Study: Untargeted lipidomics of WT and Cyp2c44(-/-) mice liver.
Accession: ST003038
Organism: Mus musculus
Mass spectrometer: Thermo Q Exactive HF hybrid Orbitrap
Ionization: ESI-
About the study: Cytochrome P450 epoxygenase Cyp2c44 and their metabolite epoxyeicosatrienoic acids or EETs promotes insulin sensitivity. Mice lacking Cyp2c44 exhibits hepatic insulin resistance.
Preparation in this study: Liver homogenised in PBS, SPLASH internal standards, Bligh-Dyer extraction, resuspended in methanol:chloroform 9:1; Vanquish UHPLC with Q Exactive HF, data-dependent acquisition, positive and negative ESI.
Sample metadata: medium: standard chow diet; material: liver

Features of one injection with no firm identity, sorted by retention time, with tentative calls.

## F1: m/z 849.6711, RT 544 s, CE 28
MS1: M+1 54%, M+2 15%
78.9587 / 64.4 = O3P- | 168.0434 / 75.6 = C4H11NO4P- | 789.6502 / 100.0 = C44H90N2O7P- loss of C2H4O2 | 790.6585 / 16.2 | 849.6652 / 8.8 = C46H94N2O9P- precursor
Likely the lipid SM 40:0;O3 (C45H93N2O7P, [M+HCOO]-).

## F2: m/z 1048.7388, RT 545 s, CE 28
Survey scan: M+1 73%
78.9587 / 10.7 = O3P- | 96.9697 / 2.1 = H2O4P- | 152.9962 / 5.8 = C3H6O5P- | 229.1959 / 2.0 = C17H25- | 255.2333 / 49.0 = C16H31O2- | 256.2357 / 3.3 | 283.2416 / 8.5 | 303.2339 / 17.5 = C20H31O2- | 327.2339 / 15.6 = C22H31O2- | 426.2419 / 2.3 = C22H37NO5P- | 1048.7378 / 100.0 = C63H103NO9P- precursor
[M-H]- of C63H104NO9P; a weak lead is CCC=CCC=CCC=CCC=CCC=CCC=CCCC(=O)OC(COC(=O)CCCCCCCCCCCCCCC)COP(=O)(O)OCCNC(=O)CCCC=CCC=CCC=CCC=CCCCCC or something close to it.
Possible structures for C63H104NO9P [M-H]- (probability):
- CCC=CCC=CCC=CCC=CCC=CCC=CCCC(=O)OC(COC(=O)CCCCCCCCCCCCCCC)COP(=O)(O)OCCNC(=O)CCCC=CCC=CCC=CCC=CCCCCC: 35%
- CCC=CCC=CCC=CCC=CCC=CCC=CCCC(=O)NCCOP(=O)(O)OCC(COC(=O)CCCCCCCCCCCCCCC)OC(=O)CCCC=CCC=CCC=CCC=CCCCCC: 11%
- CCC=CCC=CCC=CCC=CCC=CCC=CCCC(=O)NCCOP(=O)(O)OCC(COC(=O)CCCC=CCC=CCC=CCC=CCCCCC)OC(=O)CCCCCCCCCCCCCCC: 3%
- CCC=CCC=CCC=CCC=CCC=CCC=CCCC(=O)OCC(COP(=O)(O)OCCNC(=O)CCCC=CCC=CCC=CCC=CCCCCC)OC(=O)CCCCCCCCCCCCCCC: 3%
- not listed: 48%

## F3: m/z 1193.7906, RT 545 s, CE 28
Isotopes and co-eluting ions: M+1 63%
101.0248 / 15.5 = C4H5O3- | 113.0243 / 13.0 = C5H5O3- | 151.0078 / 6.8 | 152.9964 / 17.7 | 188.8990 / 7.2 | 281.2494 / 8.1 = C18H33O2- | 300.9801 / 13.7 = C5H5N2O13- | 957.3321 / 7.6 | 1147.7833 / 100.0 = C60H111N2O18- loss of CH2O2 | 1148.7888 / 32.5 | 1159.7175 / 7.8 | 1165.9681 / 8.0 | 1193.7881 / 24.2 = C61H113N2O20- precursor
Best ion formula, uncertain: C61H113N2O20-.
